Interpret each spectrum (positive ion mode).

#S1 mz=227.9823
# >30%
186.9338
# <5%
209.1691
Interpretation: Reads as inorganic or metal-containing ion. This scan alone may not settle the call. Confidence 0.78. Elutes at 392 s. Collision energy 35.

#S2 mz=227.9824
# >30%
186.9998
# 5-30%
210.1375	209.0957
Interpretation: Reads as inorganic or metal-containing ion. This scan alone may not settle the call. Confidence 0.78. Elutes at 393 s. Collision energy 35.

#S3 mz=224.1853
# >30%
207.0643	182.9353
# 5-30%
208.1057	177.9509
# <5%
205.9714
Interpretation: Tentative composition C10H26NO4+. This ion alone may not settle the call. Much of the strong signal is not assigned to this ion. Elutes at 393 s. Collision energy 35.

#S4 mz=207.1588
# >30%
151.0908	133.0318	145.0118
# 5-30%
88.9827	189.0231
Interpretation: Tentative composition C10H23O4+. This scan alone may not settle the call. Much of the strong signal is not assigned to this ion. Elutes at 396 s. Collision energy 35.

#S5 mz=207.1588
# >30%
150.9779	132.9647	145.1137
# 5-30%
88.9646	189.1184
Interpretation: Tentative composition C10H23O4+. This scan alone may not settle the call. Much of the strong signal is not assigned to this ion. Elutes at 398 s. Collision energy 35.

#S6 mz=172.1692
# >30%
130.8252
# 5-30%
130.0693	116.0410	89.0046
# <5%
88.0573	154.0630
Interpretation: Tentative composition C10H22NO+. Much of the strong signal is not assigned to this ion. Elutes at 409 s. Collision energy 35.

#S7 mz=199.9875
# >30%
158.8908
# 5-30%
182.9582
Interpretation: Reads as inorganic or metal-containing ion. Confidence 0.65. Elutes at 410 s. Collision energy 35.

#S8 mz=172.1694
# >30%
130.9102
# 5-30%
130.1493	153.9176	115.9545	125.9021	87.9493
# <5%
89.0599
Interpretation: Tentative composition C10H22NO+. Much of the strong signal is not assigned to this ion. Elutes at 411 s. Collision energy 35.

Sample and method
Instrument: LTQ-FT (Thermo Fisher Scientific)
Run details: a blank or control run
Project: LC-MS analysis of parsley
